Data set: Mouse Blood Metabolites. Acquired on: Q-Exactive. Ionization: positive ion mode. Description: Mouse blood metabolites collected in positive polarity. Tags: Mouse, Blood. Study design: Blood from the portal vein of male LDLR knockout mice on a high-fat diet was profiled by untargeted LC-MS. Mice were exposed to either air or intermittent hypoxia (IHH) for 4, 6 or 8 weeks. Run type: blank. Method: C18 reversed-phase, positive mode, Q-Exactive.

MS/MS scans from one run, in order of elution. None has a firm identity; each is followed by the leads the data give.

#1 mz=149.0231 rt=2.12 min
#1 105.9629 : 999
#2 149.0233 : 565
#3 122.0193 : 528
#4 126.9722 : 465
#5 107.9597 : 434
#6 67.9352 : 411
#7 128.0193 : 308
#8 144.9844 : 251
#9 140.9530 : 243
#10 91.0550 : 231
Likely inorganic or metal-containing ion. A better scan would help confirm this. (p = 0.76)

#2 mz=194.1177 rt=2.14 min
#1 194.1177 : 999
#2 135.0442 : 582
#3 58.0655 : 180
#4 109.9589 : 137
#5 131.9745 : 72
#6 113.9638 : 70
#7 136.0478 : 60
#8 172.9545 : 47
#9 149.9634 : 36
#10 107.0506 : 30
Losses from the precursor: C3H9N to 135.0442. Best ion formula, uncertain: C11H16NO2+. (p = 0.88).
Candidates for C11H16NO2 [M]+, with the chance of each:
  26% (4-carboxyphenyl)methyl-trimethylazanium, C[N+](C)(C)Cc1ccc(C(=O)O)cc1
  3% (3-carboxyphenyl)methyl-trimethylazanium, C[N+](C)(C)Cc1cccc(C(=O)O)c1
  71% something else

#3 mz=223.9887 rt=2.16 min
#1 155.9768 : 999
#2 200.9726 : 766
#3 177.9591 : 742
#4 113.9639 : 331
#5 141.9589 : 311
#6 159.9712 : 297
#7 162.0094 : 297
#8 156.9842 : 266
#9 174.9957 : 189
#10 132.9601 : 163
Likely inorganic or metal-containing ion. (p = 0.80)
